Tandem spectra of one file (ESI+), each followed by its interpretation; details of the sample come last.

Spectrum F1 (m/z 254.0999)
>30% | 87.0441 [C4H7O2+], 172.0969 [C8H14NO3+ (loss of C2H3NaO2)]
10-30% | 254.1000 [precursor]
<10% | 86.0599 [C4H8NO+], 186.1125, 194.0791 [C8H13NNaO3+ (loss of C2H4O2)]
-> Tentatively 2-[acetyl(2-acetyloxyethyl)amino]ethyl acetate, CC(=O)OCCN(CCOC(C)=O)C(C)=O (C10H17NO5, [M+Na]+). Class: Carboxylic acids and derivatives. It comes off at 344 s.
Candidates for C10H17NO5 [M+Na]+, with the chance of each: 2-[acetyl(2-acetyloxyethyl)amino]ethyl acetate, CC(=O)OCCN(CCOC(C)=O)C(C)=O: 0.65 | something else: 0.35

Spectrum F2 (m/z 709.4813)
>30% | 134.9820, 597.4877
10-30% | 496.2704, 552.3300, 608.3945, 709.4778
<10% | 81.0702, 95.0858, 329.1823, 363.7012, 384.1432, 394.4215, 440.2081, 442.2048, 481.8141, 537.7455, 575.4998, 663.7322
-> Ion formula C38H71NaO8P+; adduct and structure open. It comes off at 352 s.

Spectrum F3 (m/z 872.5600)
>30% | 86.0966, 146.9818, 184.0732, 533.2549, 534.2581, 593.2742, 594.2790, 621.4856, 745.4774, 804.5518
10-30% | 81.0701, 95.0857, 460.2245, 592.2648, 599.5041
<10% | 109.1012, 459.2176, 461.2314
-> Small ions: 109.1012 C8H13+, 95.0857 C7H11+, 86.0966 C5H12N+, 81.0701 C6H9+. It comes off at 333 s.

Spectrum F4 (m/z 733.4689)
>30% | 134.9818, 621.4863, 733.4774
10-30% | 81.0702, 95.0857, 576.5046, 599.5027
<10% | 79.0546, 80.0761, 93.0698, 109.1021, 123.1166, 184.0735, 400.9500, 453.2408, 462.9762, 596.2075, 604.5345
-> Tentative composition C40H69NaO8P+. What was isolated is the M+2 isotope of that ion. It comes off at 342 s.

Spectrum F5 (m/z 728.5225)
>30% | 599.5034 [C39H67O4+]
10-30% | 81.0700 [C6H9+], 95.0856 [C7H11+], 109.1010 [C8H13+]
<10% | 79.0545 [C6H7+], 83.0858, 91.0545, 93.0699 [C7H9+], 97.1013, 107.0853 [C8H11+], 119.0860, 121.1014 [C9H13+], 123.1169 [C9H15+], 133.1011 [C10H13+], 135.1171, 147.1169, 169.0262 [C4H10O5P+], 263.2365 [C18H31O+]
-> Likely CCCCCC=CCC=CCCCCCCCC(=O)OCC(COP(=O)(O)OC)OC(=O)CCCCCCCC=CCC=CCCCCC or a close isomer (C40H71O8P, [M+NH4]+). It comes off at 343 s.
Candidates for C40H71O8P [M+NH4]+, with the chance of each: CCCCCC=CCC=CCCCCCCCC(=O)OCC(COP(=O)(O)OC)OC(=O)CCCCCCCC=CCC=CCCCCC: 0.74 | CCC=CCC=CCC=CCCCCCCCCCC(=O)OC(COC(=O)CCCCCCCC=CCCCCCC)COP(=O)(O)OC: 0.03 | something else: 0.23

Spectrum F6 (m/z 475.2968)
>30% | 251.0468 [C12H12O4P+], 307.1087 [C16H20O4P+], 363.1722 [C20H28O4P+]
10-30% | 419.2355 [C24H36O4P+ (loss of C4H8)]
-> Tentatively bis(2,4-ditert-butylphenyl) hydrogen phosphate, CC(C)(C)c1ccc(OP(=O)(O)Oc2ccc(C(C)(C)C)cc2C(C)(C)C)c(C(C)(C)C)c1 (C28H43O4P, [M+H]+). Class: Organic phosphoric acids and derivatives. It comes off at 351 s.
Candidates for C28H43O4P [M+H]+, with the chance of each: bis(2,4-ditert-butylphenyl) hydrogen phosphate, CC(C)(C)c1ccc(OP(=O)(O)Oc2ccc(C(C)(C)C)cc2C(C)(C)C)c(C(C)(C)C)c1: 0.59 | something else: 0.41

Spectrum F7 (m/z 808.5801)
>30% | 86.0966 [C5H12N+], 146.9818 [C2H5NaO4P+], 625.5170, 749.5093 [C41H75NaO8P+ (loss of C3H9N)], 808.5834 [precursor]
10-30% | 184.0734, 603.5342
<10% | 81.0699 [C6H9+], 83.0854 [C6H11+], 93.0700, 95.0855 [C7H11+], 109.1011, 121.1012 [C9H13+], 135.1166, 467.2513
-> Likely formula C44H84NO8P ([M+Na]+, ion C44H84NNaO8P+). Class: Glycerophospholipids. It comes off at 336 s.

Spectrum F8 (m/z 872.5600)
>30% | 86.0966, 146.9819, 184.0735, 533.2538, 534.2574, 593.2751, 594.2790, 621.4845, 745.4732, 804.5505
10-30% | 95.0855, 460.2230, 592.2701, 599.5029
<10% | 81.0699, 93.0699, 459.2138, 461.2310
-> Small ions: 95.0855 C7H11+, 93.0699 C7H9+, 86.0966 C5H12N+, 81.0699 C6H9+. It comes off at 332 s.

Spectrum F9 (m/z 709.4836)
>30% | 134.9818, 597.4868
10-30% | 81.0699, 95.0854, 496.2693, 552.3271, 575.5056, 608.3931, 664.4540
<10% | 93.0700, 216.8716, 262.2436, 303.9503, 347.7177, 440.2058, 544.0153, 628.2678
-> Ion formula C38H71NaO8P+; adduct and structure open. It comes off at 348 s.

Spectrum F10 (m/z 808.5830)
>30% | 86.0965 [C5H12N+], 146.9819 [C2H5NaO4P+], 625.5183, 749.5120 [C41H75NaO8P+ (loss of C3H9N)], 808.5796 [precursor]
10-30% | 95.0856 [C7H11+], 184.0733, 603.5333
<10% | 81.0702 [C6H9+], 91.9284, 98.1305, 164.1154, 222.8551, 227.0610, 297.9671, 305.2000, 553.9576
-> Likely formula C44H84NO8P ([M+Na]+, ion C44H84NNaO8P+). Class: Glycerophospholipids. It comes off at 340 s.

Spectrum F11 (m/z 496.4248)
>30% | 89.0598, 133.0860, 283.1747 [C12H27O7+]
10-30% | 85.1013 [C6H13+], 177.1120
<10% | 91.9093, 101.1113, 113.1315 [C8H17+], 281.1896, 300.2043, 376.9331, 466.3864, 479.3936 [C26H55O7+ (loss of NH3)]
-> Likely formula C26H54O7 ([M+NH4]+, ion C26H58NO7+). It comes off at 343 s.
Candidates for C26H54O7 [M+NH4]+, with the chance of each: 3,6,9,12,15,18-Hexaoxadotriacontan-1-ol, CCCCCCCCCCCCCCOCCOCCOCCOCCOCCOCCO: 0.30 | CCCCCCCCCCCCC(C)OCCOCCOCCOCCOCCOCCO (in silico): 0.07 | something else: 0.63

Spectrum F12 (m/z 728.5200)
>30% | 81.0701 [C6H9+], 599.5040 [C39H67O4+]
10-30% | 93.0699 [C7H9+], 95.0856 [C7H11+], 109.1012 [C8H13+]
<10% | 79.0544 [C6H7+], 83.0856 [C6H11+], 105.0699 [C8H9+], 107.0857 [C8H11+], 119.0859, 121.1014 [C9H13+], 123.1170 [C9H15+], 133.1012 [C10H13+], 135.1167 [C10H15+], 169.0261 [C4H10O5P+], 184.0739 [C5H15NO4P+], 263.2354 [C18H31O+], 337.2736 [C21H37O3+]
-> Likely CCCCCC=CCC=CCCCCCCCC(=O)OCC(COP(=O)(O)OC)OC(=O)CCCCCCCC=CCC=CCCCCC or a close isomer (C40H71O8P, [M+NH4]+). It comes off at 334 s.
Candidates for C40H71O8P [M+NH4]+, with the chance of each: CCCCCC=CCC=CCCCCCCCC(=O)OCC(COP(=O)(O)OC)OC(=O)CCCCCCCC=CCC=CCCCCC: 0.74 | CCC=CCC=CCC=CCCCCCCCCCC(=O)OC(COC(=O)CCCCCCCC=CCCCCCC)COP(=O)(O)OC: 0.03 | something else: 0.23

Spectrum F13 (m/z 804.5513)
>30% | 86.0965 [C5H12N+], 146.9818 [C2H5NaO4P+], 621.4856, 745.4779 [C41H71NaO8P+ (loss of C3H9N)]
10-30% | 81.0701 [C6H9+], 95.0856 [C7H11+], 599.5042, 804.5511 [precursor]
<10% | 79.0545, 83.0855, 93.0699, 107.0856, 109.1013 [C8H13+], 121.1012, 123.1169, 133.1008, 184.0739, 465.2375
-> A weak lead: PC 36:4, C44H80NO8P, [M+Na]+. It comes off at 339 s.

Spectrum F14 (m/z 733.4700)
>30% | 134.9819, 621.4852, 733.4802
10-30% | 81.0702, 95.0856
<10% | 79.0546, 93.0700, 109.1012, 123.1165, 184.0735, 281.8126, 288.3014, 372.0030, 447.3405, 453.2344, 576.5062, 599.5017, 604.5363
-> Small ions: 109.1012 C8H13+, 95.0856 C7H11+, 81.0702 C6H9+, 79.0546 C6H7+. It comes off at 340 s.

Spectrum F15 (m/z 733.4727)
>30% | 134.9817 [CH5NaO4P+], 621.4858, 733.4749 [precursor]
10-30% | 81.0699 [C6H9+], 95.0856 [C7H11+], 576.5094, 599.5020
<10% | 79.0544 [C6H7+], 83.0856, 91.0543, 93.0699 [C7H9+], 107.0855 [C8H11+], 109.1013 [C8H13+], 121.1012, 123.1168 [C9H15+], 135.1163, 453.2367 [C22H39NaO6P+], 604.5337
-> Tentative composition C40H71NaO8P+. Class: Glycerophospholipids. It comes off at 346 s.

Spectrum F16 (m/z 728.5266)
>30% | 599.5039 [C39H67O4+]
10-30% | 81.0700 [C6H9+], 95.0856 [C7H11+], 109.1012 [C8H13+]
<10% | 79.0545 [C6H7+], 83.0857 [C6H11+], 91.0543 [C7H7+], 93.0699 [C7H9+], 105.0701 [C8H9+], 107.0857 [C8H11+], 119.0856, 121.1014 [C9H13+], 123.1168 [C9H15+], 133.1014 [C10H13+], 161.1329, 169.0265 [C4H10O5P+], 263.2372 [C18H31O+], 337.2737
-> Likely CCCCCC=CCC=CCCCCCCCC(=O)OCC(COP(=O)(O)OC)OC(=O)CCCCCCCC=CCC=CCCCCC or a close isomer (C40H71O8P, [M+NH4]+). Class: Glycerophospholipids. It comes off at 336 s.
Candidates for C40H71O8P [M+NH4]+, with the chance of each: CCCCCC=CCC=CCCCCCCCC(=O)OCC(COP(=O)(O)OC)OC(=O)CCCCCCCC=CCC=CCCCCC: 0.74 | CCC=CCC=CCC=CCCCCCCCCCC(=O)OC(COC(=O)CCCCCCCC=CCCCCCC)COP(=O)(O)OC: 0.03 | something else: 0.23

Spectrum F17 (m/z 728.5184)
>30% | 599.5041 [C39H67O4+]
10-30% | 81.0701 [C6H9+], 95.0855 [C7H11+], 109.1014 [C8H13+]
<10% | 79.0545 [C6H7+], 83.0858, 93.0699 [C7H9+], 107.0855 [C8H11+], 119.0859, 121.1010 [C9H13+], 123.1171 [C9H15+], 133.1012 [C10H13+], 135.1168 [C10H15+], 147.1169 [C11H15+], 149.1325, 169.0266 [C4H10O5P+], 184.0733 [C5H15NO4P+], 263.2372 [C18H31O+]
-> Likely CCCCCC=CCC=CCCCCCCCC(=O)OCC(COP(=O)(O)OC)OC(=O)CCCCCCCC=CCC=CCCCCC or a close isomer (C40H71O8P, [M+NH4]+). Class: Glycerophospholipids. It comes off at 333 s.
Candidates for C40H71O8P [M+NH4]+, with the chance of each: CCCCCC=CCC=CCCCCCCCC(=O)OCC(COP(=O)(O)OC)OC(=O)CCCCCCCC=CCC=CCCCCC: 0.74 | CCC=CCC=CCC=CCCCCCCCCCC(=O)OC(COC(=O)CCCCCCCC=CCCCCCC)COP(=O)(O)OC: 0.03 | something else: 0.23

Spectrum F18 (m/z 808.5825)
>30% | 86.0966 [C5H12N+], 146.9818 [C2H5NaO4P+], 625.5176, 749.5090 [C41H75NaO8P+ (loss of C3H9N)], 808.5807 [precursor]
10-30% | 184.0734, 603.5321
<10% | 81.0697 [C6H9+], 83.0855, 95.0854 [C7H11+], 97.1011, 109.1012, 121.1010 [C9H13+]
-> Likely formula C44H84NO8P ([M+Na]+, ion C44H84NNaO8P+). It comes off at 334 s.

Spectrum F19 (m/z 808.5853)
>30% | 86.0965 [C5H12N+], 146.9818 [C2H5NaO4P+], 625.5180, 749.5092 [C41H75NaO8P+ (loss of C3H9N)]
10-30% | 184.0728, 603.5369, 808.5817 [precursor]
<10% | 81.0701 [C6H9+], 83.0860, 93.0701, 95.0858 [C7H11+], 97.1009, 109.1012 [C8H13+], 467.2520
-> Likely formula C44H84NO8P ([M+Na]+, ion C44H84NNaO8P+). Class: Glycerophospholipids. It comes off at 332 s.

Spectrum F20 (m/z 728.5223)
>30% | 599.5040 [C39H67O4+]
10-30% | 81.0701 [C6H9+], 95.0856 [C7H11+]
<10% | 79.0543 [C6H7+], 83.0855 [C6H11+], 91.0541, 93.0699 [C7H9+], 107.0856 [C8H11+], 109.1012 [C8H13+], 112.9998, 119.0853 [C9H11+], 121.1010 [C9H13+], 123.1168 [C9H15+], 133.1011 [C10H13+], 161.1322 [C12H17+], 169.0260 [C4H10O5P+], 263.2369 [C18H31O+], 337.2718
-> Tentative composition C40H75NO8P+. It comes off at 337 s.

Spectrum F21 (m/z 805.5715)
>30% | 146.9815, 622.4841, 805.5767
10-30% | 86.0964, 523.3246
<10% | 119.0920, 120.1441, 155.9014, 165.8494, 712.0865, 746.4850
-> Tentative composition C42H82N2O10P+. Another ion of the same compound would help confirm this. It comes off at 353 s.

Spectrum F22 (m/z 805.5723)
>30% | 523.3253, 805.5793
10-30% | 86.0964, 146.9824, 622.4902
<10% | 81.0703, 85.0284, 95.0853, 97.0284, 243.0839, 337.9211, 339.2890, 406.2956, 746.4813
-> Small ions: 95.0853 C7H11+, 86.0964 C5H12N+, 85.0284 C4H5O2+, 81.0703 C6H9+. It comes off at 348 s.

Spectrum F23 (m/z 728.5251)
>30% | 599.5040 [C39H67O4+]
10-30% | 81.0701 [C6H9+], 95.0856 [C7H11+], 109.1012 [C8H13+], 184.0730 [C5H15NO4P+]
<10% | 79.0545 [C6H7+], 83.0857 [C6H11+], 91.0542 [C7H7+], 93.0699 [C7H9+], 105.0699 [C8H9+], 107.0855 [C8H11+], 121.1014 [C9H13+], 123.1171 [C9H15+], 133.1016 [C10H13+], 135.1168 [C10H15+], 137.1326, 169.0255 [C4H10O5P+], 263.2354 [C18H31O+]
-> Tentative composition C40H75NO8P+. Class: Glycerophospholipids. It comes off at 330 s.

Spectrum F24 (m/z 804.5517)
>30% | 86.0965 [C5H12N+], 146.9818 [C2H5NaO4P+], 621.4858, 745.4778 [C41H71NaO8P+ (loss of C3H9N)]
10-30% | 81.0701 [C6H9+], 95.0856 [C7H11+], 599.5048, 804.5540 [precursor]
<10% | 79.0544, 107.0851, 109.1011 [C8H13+], 133.1008, 465.2378
-> A weak lead: PC 36:4, C44H80NO8P, [M+Na]+. It comes off at 345 s.

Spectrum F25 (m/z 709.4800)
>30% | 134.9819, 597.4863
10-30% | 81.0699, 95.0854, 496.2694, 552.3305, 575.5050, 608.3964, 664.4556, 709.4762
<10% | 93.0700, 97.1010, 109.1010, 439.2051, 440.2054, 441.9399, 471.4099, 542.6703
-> Ion formula C38H71NaO8P+; adduct and structure open. It comes off at 340 s.

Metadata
Mass spectrometer: Q-Exactive
Run type: blank
Study: Corn Time Laps II
MassIVE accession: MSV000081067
